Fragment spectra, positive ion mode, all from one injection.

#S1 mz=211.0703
>70%	165.066 [C8H9N2O2+ (CH2O2 lost)]
30-70%	170.079
10-30%	150.042 [C7H6N2O2+•], 138.055 [C7H8NO2+ (C2H3NO2 lost)], 109.052 [C6H7NO+•], 146.061
<10%	166.069, 139.002, 108.045 [C6H6NO+ (C3H5NO3 lost)], 137.071 [C7H9N2O+ (C2H2O3 lost)], 211.072 [C9H11N2O4+ (precursor)], 150.091, 118.065 [C8H8N+ (CH3NO4 lost)], 121.077 [C7H9N2+ (C2H2O4 lost)], 120.043, 185.103, 110.059, 126.056
Annotation: C9H11N2O4+; most likely C9H10N2O4 as [M+H]+. No structure assigned. Likely class: Carboxylic acids and derivatives. (p = 0.80). RT 0.5 min.
Structure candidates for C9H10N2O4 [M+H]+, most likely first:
  2-[(1-methyl-6-oxopyridine-3-carbonyl)amino]acetic acid, Cn1cc(C(=O)NCC(=O)O)ccc1=O, p=0.24
  none of these, p=0.76

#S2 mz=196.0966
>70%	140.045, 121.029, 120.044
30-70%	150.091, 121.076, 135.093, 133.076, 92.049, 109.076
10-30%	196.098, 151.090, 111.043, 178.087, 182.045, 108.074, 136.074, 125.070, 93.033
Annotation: Ion formula probably C10H14NO3+. This spectrum alone may not be enough to confirm it. RT 0.5 min.

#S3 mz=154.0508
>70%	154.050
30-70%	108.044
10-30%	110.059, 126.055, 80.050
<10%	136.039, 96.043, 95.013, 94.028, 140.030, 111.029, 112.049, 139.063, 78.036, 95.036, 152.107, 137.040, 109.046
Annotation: Losses from the precursor: H2O to 136.039, CH2O2 to 108.044, C2H4O2 to 94.028, C2H2O3 to 80.050. Small ions: 126.055 C6H8NO2+, 108.044 C6H6NO+, 94.028 C5H4NO+. Formula: undetermined. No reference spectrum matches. RT 0.5 min.

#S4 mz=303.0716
>70%	127.039 [C6H7O3+ (C6H8O6 lost)]
30-70%	129.054 [C6H9O3+ (C6H6O6 lost)]
10-30%	85.028 [C4H5O2+], 126.054, 113.060 [C6H9O2+ (C6H6O7 lost)], 141.017 [C6H5O4+ (C6H10O5 lost)]
<10%	113.023 [C5H5O3+ (C7H10O6 lost)], 197.081 [C10H13O4+ (C2H2O5 lost)], 114.066, 128.042, 125.063, 124.038, 101.059 [C5H9O2+], 95.013 [C5H3O2+], 127.072, 123.008, 223.104, 226.144
Annotation: Ion formula probably C12H15O9+. (p = 0.66). RT 0.5 min.

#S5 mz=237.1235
>70%	148.112 [C10H14N+ (C2H3NO3 lost)]
30-70%	105.034 [C7H5O+ (C5H12N2O2 lost)]
10-30%	133.089, 192.101 [C11H14NO2+ (CH3NO lost)], 84.080 [C5H10N+ (C7H7NO3 lost)], 175.123 [C11H15N2+ (CH2O3 lost)], 132.081 [C9H10N+ (C3H7NO3 lost)], 120.080 [C8H10N+ (C4H7NO3 lost)], 108.044 [C6H6NO+ (C6H11NO2 lost)], 146.095 [C10H12N+ (C2H5NO3 lost)], 94.064 [C6H8N+ (C6H9NO3 lost)], 158.096 [C11H12N+ (CH5NO3 lost)]
<10%	150.054 [C8H8NO2+ (C4H9NO lost)], 134.094, 131.078, 122.060 [C7H8NO+ (C5H9NO2 lost)], 149.113, 106.063
Annotation: C12H17N2O3+; most likely C12H16N2O3 as [M+H]+. No structure assigned. (p = 0.89). RT 0.7 min.
Structure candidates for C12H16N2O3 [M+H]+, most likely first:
  n5-benzoylornithine, NC(CCCNC(=O)c1ccccc1)C(=O)O, p=0.07
  5-amino-2-benzamidopentanoic acid, NCCCC(NC(=O)c1ccccc1)C(=O)O, p=0.03
  none of these, p=0.90

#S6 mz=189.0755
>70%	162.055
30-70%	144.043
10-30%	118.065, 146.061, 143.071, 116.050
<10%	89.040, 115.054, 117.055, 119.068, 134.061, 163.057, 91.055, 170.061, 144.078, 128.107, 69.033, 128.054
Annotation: Small ions: 118.065 C8H8N+, 117.055 C5H9O3+, 116.050 C8H6N+, 69.033 C4H5O+. Formula: undetermined. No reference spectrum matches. RT 1.0 min.

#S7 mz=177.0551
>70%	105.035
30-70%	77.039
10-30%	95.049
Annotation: Composition C10H9O3+; not identified further. RT 1.3 min.

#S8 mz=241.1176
>70%	105.034 [C7H5O+ (C4H12N2O3 lost)]
10-30%	134.096 [C9H12N+ (C2H5NO4 lost)], 106.037
<10%	77.039 [C6H5+ (C5H12N2O4 lost)], 85.028, 95.049, 180.066, 130.051, 109.028, 84.081
Annotation: Ion formula probably C11H17N2O4+. (p = 0.81). RT 1.4 min.

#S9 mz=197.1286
>70%	134.096 [C9H12N+ (CH5NO2 lost)]
30-70%	121.029
10-30%	105.036, 135.098, 118.065 [C8H8N+ (C2H9NO2 lost)], 84.082 [C5H10N+ (C5H7NO2 lost)]
<10%	178.119, 93.033 [C6H5O+ (C4H12N2O lost)], 138.065, 107.064, 119.074, 80.050 [C5H6N+ (C5H11NO2 lost)], 110.067, 195.119, 133.074, 195.088, 197.130 [C10H17N2O2+ (precursor)], 100.075 [C5H10NO+ (C5H7NO lost)]
Annotation: Ion formula probably C10H17N2O2+. (p = 0.81). RT 1.4 min.

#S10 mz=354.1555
>70%	151.039 [C8H7O3+]
10-30%	152.043, 354.156 [C17H24NO7+ (precursor)]
<10%	163.040 [C9H7O3+ (C8H17NO4 lost)], 144.101, 85.028, 121.066
Annotation: Ion formula probably C17H24NO7+. This scan alone may not settle the call. (p = 0.70). RT 2.0 min.

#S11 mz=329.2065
>70%	168.102 [C9H14NO2+ (C7H15NO3 lost)]
10-30%	329.209 [C16H29N2O5+ (precursor)], 162.112 [C7H16NO3+ (C9H13NO2 lost)]
<10%	186.113 [C9H16NO3+ (C7H13NO2 lost)], 169.106, 85.030, 140.108 [C8H14NO+ (C8H15NO4 lost)], 153.101 [C8H13N2O+ (C8H16O4 lost)], 144.102 [C7H14NO2+ (C9H15NO3 lost)], 270.132, 152.072, 123.079, 163.116, 155.070, 84.082, 130.084
Annotation: C16H29N2O5+; most likely C16H28N2O5 as [M+H]+. No structure assigned. (p = 0.80). RT 2.2 min.
Structure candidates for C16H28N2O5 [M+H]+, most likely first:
  C[N+](C)(C)CC(CC(=O)[O-])OC(=O)CCC(=O)N1CCCCC1 (in silico), p=0.18
  none of these, p=0.82

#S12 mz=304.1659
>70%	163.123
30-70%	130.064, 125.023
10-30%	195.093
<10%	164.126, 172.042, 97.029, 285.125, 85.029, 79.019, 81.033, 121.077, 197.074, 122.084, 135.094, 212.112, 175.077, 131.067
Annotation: Small ions: 163.123 C10H15N2+, 125.023 C6H5O3+, 97.029 C5H5O2+, 85.029 C4H5O2+. Formula: undetermined. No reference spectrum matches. RT 2.3 min.

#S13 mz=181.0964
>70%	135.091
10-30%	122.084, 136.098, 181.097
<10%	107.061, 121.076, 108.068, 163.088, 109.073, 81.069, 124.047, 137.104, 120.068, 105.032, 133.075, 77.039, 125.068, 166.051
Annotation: Losses from the precursor: CH2O2 to 135.091. Small ions: 135.091 C8H11N2+, 121.076 C7H9N2+. Formula: undetermined. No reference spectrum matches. RT 2.3 min.

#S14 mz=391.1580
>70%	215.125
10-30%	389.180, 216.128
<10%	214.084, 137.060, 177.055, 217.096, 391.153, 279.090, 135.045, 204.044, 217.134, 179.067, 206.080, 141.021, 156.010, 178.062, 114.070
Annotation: Losses from the precursor: C6H8O6 to 215.125. Small ions: 137.060 C8H9O2+. Formula: undetermined. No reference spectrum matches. RT 2.5 min.

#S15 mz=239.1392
>70%	148.112 [C10H14N+ (C2H5NO3 lost)]
30-70%	175.124 [C11H15N2+ (CH2O2 + H2O lost)]
10-30%	211.145 [C11H19N2O2+ (CO lost)], 84.082, 166.122 [C10H16NO+ (C2H3NO2 lost)], 149.116
<10%	144.081 [C10H10N+ (C2H9NO3 lost)], 165.054 [C9H9O3+ (C3H10N2 lost)], 176.126, 133.087, 82.065 [C5H8N+ (C7H11NO3 lost)], 193.097 [C10H13N2O2+ (C2H6O lost)], 145.084, 120.079, 159.090, 105.033, 96.082, 177.095
Annotation: C12H19N2O3+; most likely C12H18N2O3 as [M+H]+. No structure assigned. (p = 0.83). RT 2.5 min.

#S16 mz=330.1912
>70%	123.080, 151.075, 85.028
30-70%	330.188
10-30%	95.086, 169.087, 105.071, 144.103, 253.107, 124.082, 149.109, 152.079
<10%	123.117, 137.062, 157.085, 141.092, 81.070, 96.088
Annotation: Candidate ion formulas, none certain: C16H28NO6+ (48% of fragment height). Assuming C16H28NO6+: assigned ions: 253.107 C13H17O5+, 151.075 C9H11O2+, 141.092 C8H13O2+, 123.117 C9H15+, 123.080 C8H11O+, 105.071 C8H9+, 95.086 C7H11+, 85.028 C4H5O2+, 81.070 C6H9+. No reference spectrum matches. RT 2.6 min.

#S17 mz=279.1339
>70%	148.112 [C10H14N+ (C4H5NO4 lost)]
30-70%	122.060 [C7H8NO+ (C7H11NO3 lost)], 134.096 [C9H12N+ (C5H7NO4 lost)], 146.096 [C10H12N+ (C4H7NO4 lost)]
10-30%	84.081 [C5H10N+ (C9H9NO4 lost)], 175.122 [C11H15N2+ (C3H4O4 lost)], 82.065 [C5H8N+ (C9H11NO4 lost)], 120.081 [C8H10N+ (C6H9NO4 lost)], 94.065 [C6H8N+ (C8H11NO4 lost)], 149.115, 148.075 [C9H10NO+ (C5H9NO3 lost)], 163.122 [C10H15N2+ (C4H4O4 lost)], 174.093, 133.089
<10%	158.095 [C11H12N+ (C3H7NO4 lost)], 128.069, 108.044 [C6H6NO+ (C8H13NO3 lost)], 110.059
Annotation: Ion formula probably C14H19N2O4+. Another ion of the same compound would help confirm this. (p = 0.86). RT 2.7 min.

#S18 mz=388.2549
>70%	133.086 [C6H13O3+ from *CCOCCOCCO], 89.059 [C4H9O2+ from *CCOCCO]
30-70%	177.055 [C10H9O3+]
10-30%	195.092, 265.154, 177.111, 346.210, 201.163
<10%	210.113 [C11H16NO3+ (C5H22O6 lost)], 216.064, 288.233, 135.045, 95.085 [C7H11+], 371.227 [C16H35O9+ (NH3 lost)], 194.081 [C10H12NO3+ (C6H26O6 lost)], 213.066, 386.196, 182.127
Annotation: [M+NH4]+ of C16H34O9, probably Octaethylene glycol, OCCOCCOCCOCCOCCOCCOCCOCCO. Likely class: Organooxygen compounds. This scan alone may not settle the call. (p = 0.85). RT 2.8 min.
Structure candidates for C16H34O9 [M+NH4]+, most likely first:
  Octaethylene glycol, OCCOCCOCCOCCOCCOCCOCCOCCO, p=0.85
  none of these, p=0.15

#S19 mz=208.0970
>70%	106.065 [C7H8N+ (C4H6O3 lost)]
30-70%	148.076 [C9H10NO+ (C2H4O2 lost)]
10-30%	120.079, 91.054 [C7H7+ (C4H7NO3 lost)]
<10%	107.069, 103.053 [C8H7+ (C3H7NO3 lost)], 130.065 [C9H8N+ (C2H6O3 lost)], 162.097, 117.072, 133.065 [C9H9O+ (C2H5NO2 lost)], 136.078, 149.079, 107.047, 121.065 [C8H9O+ (C3H5NO2 lost)], 174.989, 138.128, 206.120, 133.101
Annotation: C11H14NO3+; most likely C11H13NO3 as [M+H]+. No structure assigned. This scan alone may not settle the call. (p = 0.80). RT 2.8 min.

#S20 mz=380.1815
>70%	205.086 [C12H13O3+ (C6H13N3O3 lost)]
30-70%	120.081 [C8H10N+]
10-30%	207.066 [C11H11O4+ (C7H15N3O2 lost)], 206.087, 187.106, 235.106, 208.099 [C14H12N2+•]
<10%	141.020, 121.100 [C9H13+], 130.064, 107.085 [C8H11+], 163.078, 149.094, 185.116, 125.094, 204.067, 135.079, 177.055 [C10H9O3+]
Annotation: Ion formula probably C18H26N3O6+. (p = 0.55). RT 2.8 min.

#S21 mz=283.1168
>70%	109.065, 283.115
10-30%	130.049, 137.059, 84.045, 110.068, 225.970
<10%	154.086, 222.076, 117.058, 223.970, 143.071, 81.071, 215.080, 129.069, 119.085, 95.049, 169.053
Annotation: Losses from the precursor: C6H10O4 to 137.059. Small ions: 154.086 C8H12NO2+, 143.071 C7H11O3+, 109.065 C7H9O+, 84.045 C4H6NO+. Formula: undetermined. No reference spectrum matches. RT 2.9 min.

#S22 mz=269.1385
>70%	85.029 [C4H5O2+ (C10H16O3 lost)]
30-70%	148.075, 151.075 [C9H11O2+ (C5H10O3 lost)], 130.048
10-30%	213.113 [C11H17O4+ (C3H4O lost)], 134.095, 269.135 [C14H21O5+ (precursor)], 84.044, 95.087
<10%	162.092, 135.099, 177.138, 135.045, 136.078, 120.078, 129.090 [C7H13O2+ (C7H8O3 lost)], 107.048, 83.086
Annotation: Ion formula probably C14H21O5+. (p = 0.55). RT 2.9 min.

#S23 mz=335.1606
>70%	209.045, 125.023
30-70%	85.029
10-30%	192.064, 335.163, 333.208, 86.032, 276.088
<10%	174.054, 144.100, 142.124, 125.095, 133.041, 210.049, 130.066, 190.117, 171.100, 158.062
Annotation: Small ions: 125.023 C6H5O3+, 85.029 C4H5O2+. Formula: undetermined. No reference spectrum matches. RT 3.0 min.

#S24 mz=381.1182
>70%	205.087 [C12H13O3+ (C6H8O6 lost)]
10-30%	169.122 [C10H17O2+], 141.127, 206.088, 207.066 [C11H11O4+ (C7H10O5 lost)]
<10%	163.074, 133.101 [C10H13+], 109.103, 151.111 [C10H15O+], 208.100, 142.128, 81.070, 141.018, 114.066, 170.126, 187.077, 81.033, 164.075
Annotation: Ion formula probably C18H21O9+. (p = 0.83). RT 3.0 min.

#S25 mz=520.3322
>70%	133.085 [C6H13O3+ from *CCOCCOCCO]
30-70%	89.060 [C4H9O2+ from *CCOCCO], 177.112 [C8H17O4+ from *CCOCCOCCOCCO]
10-30%	503.305 [C22H47O12+ (NH3 lost)], 289.116, 221.139, 265.161
<10%	293.148, 134.090, 203.068, 161.059 [C10H9O2+], 504.308, 311.161, 329.179, 281.150, 341.125, 87.043 [C4H7O2+], 253.117
Annotation: [M+NH4]+ of C22H46O12, probably undecaethylene glycol, OCCOCCOCCOCCOCCOCCOCCOCCOCCOCCOCCO. Likely class: Organooxygen compounds. (p = 0.90). RT 3.2 min.
Structure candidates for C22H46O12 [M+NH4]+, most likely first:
  undecaethylene glycol, OCCOCCOCCOCCOCCOCCOCCOCCOCCOCCOCCO, p=0.90
  none of these, p=0.10

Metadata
Organism: Homo sapiens
Acquired on: maXis
Treatment: storage in freezer for 1 month
Material: urine
Project: Urine Storage Study 5.16.22
